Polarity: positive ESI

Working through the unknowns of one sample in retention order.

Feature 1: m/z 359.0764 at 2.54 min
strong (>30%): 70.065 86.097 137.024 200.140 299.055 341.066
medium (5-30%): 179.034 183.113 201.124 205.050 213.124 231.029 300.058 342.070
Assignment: Losses from the precursor: H2O to 341.066, C2H4O2 to 299.055. Low-mass fragments fit 86.097 C5H12N+, 70.065 C4H8N+. Commonly read as 86.097 (leucine or isoleucine immonium), 70.065 (proline immonium), though other structures fit. No confident formula. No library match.

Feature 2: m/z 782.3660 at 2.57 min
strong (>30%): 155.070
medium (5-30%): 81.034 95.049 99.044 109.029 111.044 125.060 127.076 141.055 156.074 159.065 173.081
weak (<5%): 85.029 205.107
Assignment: Low-mass fragments fit 173.081 C8H13O4+, 159.065 C7H11O4+, 155.070 C8H11O3+, 141.055 C7H9O3+, 127.076 C7H11O2+, 125.060 C7H9O2+, 111.044 C6H7O2+, 109.029 C6H5O2+, 99.044 C5H7O2+, 95.049 C6H7O+, 81.034 C5H5O+. No confident formula. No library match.

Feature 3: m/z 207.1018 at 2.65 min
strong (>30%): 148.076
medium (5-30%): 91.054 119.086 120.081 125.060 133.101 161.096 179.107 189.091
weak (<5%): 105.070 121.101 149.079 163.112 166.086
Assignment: Losses from the precursor: CH2O2 to 161.096. Low-mass fragments fit 133.101 C10H13+, 125.060 C7H9O2+, 119.086 C9H11+, 91.054 C7H7+. No confident formula. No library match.

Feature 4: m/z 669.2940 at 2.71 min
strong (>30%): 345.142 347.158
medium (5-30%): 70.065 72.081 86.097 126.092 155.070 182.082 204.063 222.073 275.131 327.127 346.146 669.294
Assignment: Tentative composition C27H50NaO17+. Another ion of the same compound would help confirm this.

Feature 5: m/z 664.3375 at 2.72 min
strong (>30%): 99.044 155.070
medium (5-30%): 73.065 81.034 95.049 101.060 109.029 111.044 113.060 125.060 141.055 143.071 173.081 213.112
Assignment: Likely formula C27H50O17 ([M+NH4]+, ion C27H54NO17+). (p = 0.89).
Annotated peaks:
- 73.065 = C4H9O+
- 81.034 = C5H5O+
- 95.049 = C6H7O+
- 99.044 = C5H7O2+
- 101.060 = C5H9O2+
- 109.029 = C6H5O2+
- 111.044 = C6H7O2+
- 113.060 = C6H9O2+
- 125.060 = C7H9O2+
- 141.055 = C7H9O3+
- 143.071 = C7H11O3+
- 155.070 = C8H11O3+
- 173.081 = C8H13O4+
- 213.112 = C11H17O4+

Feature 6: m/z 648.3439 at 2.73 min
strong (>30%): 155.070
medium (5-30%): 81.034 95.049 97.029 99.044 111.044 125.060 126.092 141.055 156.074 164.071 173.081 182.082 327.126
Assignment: Tentatively COCC1OC(OCC2OC(O)C(OC)C(OC)C2OC)C(O)C(OC)C1OC1OC(COC)C(OC)C(OC)C1OC or a related isomer (C27H50O16, [M+NH4]+). (p = 0.51).
Annotated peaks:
- 81.034 = C5H5O+
- 95.049 = C6H7O+
- 97.029 = C5H5O2+
- 99.044 = C5H7O2+
- 111.044 = C6H7O2+
- 125.060 = C7H9O2+
- 141.055 = C7H9O3+
- 155.070 = C8H11O3+
- 164.071 = C9H10NO2+
- 173.081 = C8H13O4+
- 182.082 = C9H12NO3+
- 327.126 = C22H17NO2+•
Structure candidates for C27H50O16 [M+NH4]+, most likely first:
- COCC1OC(OC2C(COC)OC(OC3C(COC)OC(O)C(OC)C3OC)C(OC)C2OC)C(OC)C(OC)C1O 0.30
- COCC1OC(OCC2OC(O)C(OC)C(OC)C2OC)C(O)C(OC)C1OC1OC(COC)C(OC)C(OC)C1OC 0.07
- none of these 0.63

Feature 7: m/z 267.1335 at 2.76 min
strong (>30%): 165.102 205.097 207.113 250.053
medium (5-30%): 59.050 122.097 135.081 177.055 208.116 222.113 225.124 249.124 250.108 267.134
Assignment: Losses from the precursor: H2O to 249.124, C2H2O to 225.124, CH3NO to 222.113, C2H4O2 to 207.113. Low-mass fragments fit 165.102 C9H13N2O+, 135.081 C9H11O+, 122.097 C8H12N+, 59.050 C3H7O+. No confident formula. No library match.

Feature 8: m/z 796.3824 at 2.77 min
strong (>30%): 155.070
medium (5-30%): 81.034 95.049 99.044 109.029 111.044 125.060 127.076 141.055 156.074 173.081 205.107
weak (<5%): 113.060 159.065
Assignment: Likely formula C32H58O21 ([M+NH4]+, ion C32H62NO21+). (p = 0.74).
Annotated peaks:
- 81.034 = C5H5O+
- 95.049 = C6H7O+
- 99.044 = C5H7O2+
- 109.029 = C6H5O2+
- 111.044 = C6H7O2+
- 113.060 = C6H9O2+
- 125.060 = C7H9O2+
- 127.076 = C7H11O2+
- 141.055 = C7H9O3+
- 155.070 = C8H11O3+
- 159.065 = C7H11O4+
- 173.081 = C8H13O4+
- 205.107 = C9H17O5+

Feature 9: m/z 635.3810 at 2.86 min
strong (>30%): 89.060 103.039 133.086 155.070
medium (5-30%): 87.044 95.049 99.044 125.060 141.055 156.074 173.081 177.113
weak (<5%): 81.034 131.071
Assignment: Low-mass fragments fit 173.081 C8H13O4+, 155.070 C8H11O3+, 141.055 C7H9O3+, 133.086 C6H13O3+, 125.060 C7H9O2+, 103.039 C4H7O3+, 99.044 C5H7O2+, 95.049 C6H7O+, 89.060 C4H9O2+, 87.044 C4H7O2+. Commonly read as 133.086 (polyethylene glycol unit), 89.060 (polyethylene glycol unit), though other structures fit. Ranked ion formulas (unconfirmed): C35H55O10+ (93% of fragment height). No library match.

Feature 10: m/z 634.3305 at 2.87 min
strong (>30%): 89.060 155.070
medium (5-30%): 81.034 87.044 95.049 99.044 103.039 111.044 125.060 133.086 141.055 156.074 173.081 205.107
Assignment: Likely formula C26H48O16 ([M+NH4]+, ion C26H52NO16+). (p = 0.90).
Annotated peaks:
- 81.034 = C5H5O+
- 87.044 = C4H7O2+
- 89.060 = C4H9O2+
- 95.049 = C6H7O+
- 99.044 = C5H7O2+
- 103.039 = C4H7O3+
- 111.044 = C6H7O2+
- 125.060 = C7H9O2+
- 133.086 = C6H13O3+
- 141.055 = C7H9O3+
- 155.070 = C8H11O3+
- 173.081 = C8H13O4+
- 205.107 = C9H17O5+
Structure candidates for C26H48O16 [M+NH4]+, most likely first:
- COCC1OC(OC2C(COC)OC(OC3C(CO)OC(O)C(OC)C3OC)C(OC)C2OC)C(OC)C(OC)C1O (in silico) 0.07
- COCC1OC(OC2C(COC)OC(OC3C(COC)OC(O)C(OC)C3OC)C(OC)C2OC)C(O)C(OC)C1O (in silico) 0.04
- none of these 0.89

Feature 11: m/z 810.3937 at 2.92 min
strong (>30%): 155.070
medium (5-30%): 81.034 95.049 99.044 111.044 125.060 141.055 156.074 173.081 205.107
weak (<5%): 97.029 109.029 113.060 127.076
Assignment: Tentative composition C33H64NO21+. (p = 0.61).
Annotated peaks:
- 81.034 = C5H5O+
- 95.049 = C6H7O+
- 99.044 = C5H7O2+
- 111.044 = C6H7O2+
- 125.060 = C7H9O2+
- 127.076 = C7H11O2+
- 141.055 = C7H9O3+
- 155.070 = C8H11O3+
- 173.081 = C8H13O4+
- 205.107 = C9H17O5+

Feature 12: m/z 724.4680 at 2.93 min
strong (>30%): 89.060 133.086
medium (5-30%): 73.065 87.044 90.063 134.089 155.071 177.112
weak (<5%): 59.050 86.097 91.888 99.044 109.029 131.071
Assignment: Tentative composition C32H70NO16+. (p = 0.59).
Annotated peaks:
- 59.050 = C3H7O+
- 73.065 = C4H9O+
- 87.044 = C4H7O2+
- 89.060 = C4H9O2+
- 99.044 = C5H7O2+
- 109.029 = C6H5O2+
- 131.071 = C6H11O3+
- 133.086 = C6H13O3+
- 155.071 = C8H11O3+
- 177.112 = C8H17O4+
Structure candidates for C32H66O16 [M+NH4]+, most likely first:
- OCCOCCOCCOCCOCCOCCOCCOCCCCOCCOCCOCCOCCOCCOCCOCCO (in silico) 0.11
- CCOCCOCCOCCOCCOCCOCCOCCOCCOCCOCCOCCOCCOCCOCCOCCO 0.04
- none of these 0.85

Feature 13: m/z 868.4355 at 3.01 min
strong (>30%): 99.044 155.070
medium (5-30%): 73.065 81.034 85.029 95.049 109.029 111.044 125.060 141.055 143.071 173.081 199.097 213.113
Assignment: Low-mass fragments fit 173.081 C8H13O4+, 155.070 C8H11O3+, 143.071 C7H11O3+, 141.055 C7H9O3+, 125.060 C7H9O2+, 111.044 C6H7O2+, 109.029 C6H5O2+, 99.044 C5H7O2+, 95.049 C6H7O+, 85.029 C4H5O2+, 81.034 C5H5O+, 73.065 C4H9O+. No confident formula. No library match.

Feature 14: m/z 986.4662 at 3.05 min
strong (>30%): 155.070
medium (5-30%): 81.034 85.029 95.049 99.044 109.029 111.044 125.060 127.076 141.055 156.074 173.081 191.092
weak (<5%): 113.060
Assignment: Low-mass fragments fit 173.081 C8H13O4+, 155.070 C8H11O3+, 141.055 C7H9O3+, 127.076 C7H11O2+, 125.060 C7H9O2+, 111.044 C6H7O2+, 109.029 C6H5O2+, 99.044 C5H7O2+, 95.049 C6H7O+, 85.029 C4H5O2+, 81.034 C5H5O+. No confident formula. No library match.

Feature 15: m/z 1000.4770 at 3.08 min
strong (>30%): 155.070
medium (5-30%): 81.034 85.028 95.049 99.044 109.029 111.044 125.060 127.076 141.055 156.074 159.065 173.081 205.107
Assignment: Low-mass fragments fit 173.081 C8H13O4+, 159.065 C7H11O4+, 155.070 C8H11O3+, 141.055 C7H9O3+, 127.076 C7H11O2+, 125.060 C7H9O2+, 111.044 C6H7O2+, 109.029 C6H5O2+, 99.044 C5H7O2+, 95.049 C6H7O+, 85.028 C4H5O2+, 81.034 C5H5O+. No confident formula. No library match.

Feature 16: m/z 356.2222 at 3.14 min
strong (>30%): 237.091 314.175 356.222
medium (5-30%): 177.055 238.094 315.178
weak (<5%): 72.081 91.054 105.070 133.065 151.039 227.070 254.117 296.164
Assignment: The ion is C22H30NO3+.

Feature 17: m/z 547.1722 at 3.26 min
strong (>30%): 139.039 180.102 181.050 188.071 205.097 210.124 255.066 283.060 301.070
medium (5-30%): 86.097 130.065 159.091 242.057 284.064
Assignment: Low-mass fragments fit 159.091 C10H11N2+, 139.039 C7H7O3+, 130.065 C9H8N+, 86.097 C5H12N+. Commonly read as 159.091 (tryptophan immonium), 130.065 (indole methylene), 86.097 (leucine or isoleucine immonium), though other structures fit. No confident formula. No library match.

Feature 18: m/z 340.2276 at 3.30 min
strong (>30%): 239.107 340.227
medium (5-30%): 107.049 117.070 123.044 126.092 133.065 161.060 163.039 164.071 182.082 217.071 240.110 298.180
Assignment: Likely formula C22H29NO2 ([M+H]+, ion C22H30NO2+). (p = 0.75).
Annotated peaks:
- 107.049 = C7H7O+
- 117.070 = C9H9+
- 123.044 = C7H7O2+
- 126.092 = C7H12NO+
- 133.065 = C9H9O+
- 161.060 = C10H9O2+
- 164.071 = C9H10NO2+
- 239.107 = C16H15O2+
- 298.180 = C19H24NO2+ (loss of C3H6)
- 340.227 = precursor
Structure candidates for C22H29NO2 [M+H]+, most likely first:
- CC(C)N(CCC(c1ccccc1)c1cc(C=O)ccc1O)C(C)C 0.38
- CC(C)N(CCC(c1ccccc1)c1cc(O)ccc1C=O)C(C)C 0.07
- CC(C)N(CCC(c1ccccc1)c1cccc(C(=O)O)c1)C(C)C (in silico) 0.04
- none of these 0.51

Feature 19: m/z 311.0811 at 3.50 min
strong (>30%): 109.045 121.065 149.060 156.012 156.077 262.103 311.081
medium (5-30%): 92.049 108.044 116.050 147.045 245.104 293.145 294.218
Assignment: The ion is C12H15N4O4S+. (p = 1.00).
Annotated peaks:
- 92.049 = C6H6N+
- 108.044 = C6H6NO+
- 116.050 = C8H6N+
- 121.065 = C8H9O+
- 147.045 = C9H7O2+
- 149.060 = C9H9O2+
- 156.012 = C6H6NO2S+
- 156.077 = C6H10N3O2+
- 245.104 = C12H13N4O2+ (loss of H2O2S)
- 311.081 = precursor

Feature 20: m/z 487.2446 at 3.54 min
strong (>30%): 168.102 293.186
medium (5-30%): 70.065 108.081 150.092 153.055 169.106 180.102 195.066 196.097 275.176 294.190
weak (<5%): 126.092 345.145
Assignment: Low-mass fragments fit 153.055 C8H9O3+, 150.092 C9H12NO+, 108.081 C7H10N+, 70.065 C4H8N+. Ranked ion formulas (unconfirmed): C26H35N2O7+ (91% of fragment height). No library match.

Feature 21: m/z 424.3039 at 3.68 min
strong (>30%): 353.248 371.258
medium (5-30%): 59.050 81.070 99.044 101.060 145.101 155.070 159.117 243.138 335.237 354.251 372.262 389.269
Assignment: Low-mass fragments fit 159.117 C12H15+, 155.070 C8H11O3+, 145.101 C11H13+, 101.060 C5H9O2+, 99.044 C5H7O2+, 81.070 C6H9+, 59.050 C3H7O+. No confident formula. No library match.

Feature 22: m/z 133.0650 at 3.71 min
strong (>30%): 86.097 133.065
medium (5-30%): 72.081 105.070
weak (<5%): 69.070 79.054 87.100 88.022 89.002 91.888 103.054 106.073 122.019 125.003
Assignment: Losses from the precursor: CO to 105.070. Low-mass fragments fit 105.070 C8H9+, 86.097 C5H12N+, 79.054 C6H7+, 72.081 C4H10N+. Commonly read as 86.097 (leucine or isoleucine immonium), though other structures fit. No confident formula. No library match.

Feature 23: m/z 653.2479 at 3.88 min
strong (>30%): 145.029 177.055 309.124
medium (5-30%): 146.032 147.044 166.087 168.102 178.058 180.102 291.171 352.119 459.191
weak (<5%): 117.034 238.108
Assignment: Low-mass fragments fit 168.102 C9H14NO2+, 166.087 C9H12NO2+. No confident formula. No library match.

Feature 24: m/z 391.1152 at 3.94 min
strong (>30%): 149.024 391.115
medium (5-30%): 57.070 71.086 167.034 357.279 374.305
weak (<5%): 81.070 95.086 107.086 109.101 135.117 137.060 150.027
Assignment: Likely formula C21H20O6 ([M+Na]+, ion C21H20NaO6+). (p = 0.85).
Annotated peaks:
- 57.070 = C4H9+
- 71.086 = C5H11+
- 95.086 = C7H11+
- 109.101 = C8H13+
- 137.060 = C8H9O2+
- 149.024 = C8H5O3+
- 167.034 = C8H7O4+
- 391.115 = precursor
Structure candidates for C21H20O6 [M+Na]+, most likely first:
- curcumin, COc1cc(C=CC(=O)CC(=O)C=Cc2ccc(O)c(OC)c2)ccc1O 0.18
- none of these 0.82

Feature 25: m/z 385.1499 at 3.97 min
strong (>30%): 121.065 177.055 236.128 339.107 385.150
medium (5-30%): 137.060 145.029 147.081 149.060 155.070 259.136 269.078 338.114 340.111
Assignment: Losses from the precursor: C2H6O to 339.107. Low-mass fragments fit 155.070 C8H11O3+, 137.060 C8H9O2+, 121.065 C8H9O+. No confident formula. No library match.

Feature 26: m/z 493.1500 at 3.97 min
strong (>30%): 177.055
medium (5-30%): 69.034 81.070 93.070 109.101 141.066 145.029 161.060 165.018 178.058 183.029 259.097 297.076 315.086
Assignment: Low-mass fragments fit 141.066 C6H9N2O2+, 109.101 C8H13+, 93.070 C7H9+, 81.070 C6H9+, 69.034 C4H5O+. Ranked ion formulas (unconfirmed): C20H25N6O7S+ (100% of fragment height). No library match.

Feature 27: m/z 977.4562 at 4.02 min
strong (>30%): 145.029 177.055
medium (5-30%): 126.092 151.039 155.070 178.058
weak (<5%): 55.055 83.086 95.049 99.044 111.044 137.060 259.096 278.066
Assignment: Low-mass fragments fit 155.070 C8H11O3+, 126.092 C7H12NO+. No confident formula. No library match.

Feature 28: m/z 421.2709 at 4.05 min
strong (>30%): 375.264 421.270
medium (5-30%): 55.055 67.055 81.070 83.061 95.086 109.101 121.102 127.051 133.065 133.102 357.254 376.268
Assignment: Losses from the precursor: CH2O2 + H2O to 357.254. Ranked ion formulas (unconfirmed): C23H37N2O5+ (86% of fragment height). If right, neutral C23H36N2O5, [M+H]+. Assuming C23H37N2O5+: fragment formulas: 375.264 C22H35N2O3+, 357.254 C22H33N2O2+, 133.102 C10H13+, 133.065 C9H9O+, 127.051 C5H7N2O2+, 121.102 C9H13+, 109.101 C8H13+, 95.086 C7H11+, 83.061 C4H7N2+, 81.070 C6H9+, 67.055 C5H7+, 55.055 C4H7+. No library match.

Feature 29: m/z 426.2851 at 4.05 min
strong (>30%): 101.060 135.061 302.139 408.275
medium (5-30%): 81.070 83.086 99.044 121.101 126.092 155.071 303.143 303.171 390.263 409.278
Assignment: Tentative composition C23H40NO6+. (p = 0.82).
Annotated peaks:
- 81.070 = C6H9+
- 83.086 = C6H11+
- 99.044 = C5H7O2+
- 101.060 = C5H9O2+
- 121.101 = C9H13+
- 126.092 = C7H12NO+
- 155.071 = C8H11O3+
- 408.275 = C23H38NO5+ (loss of H2O)
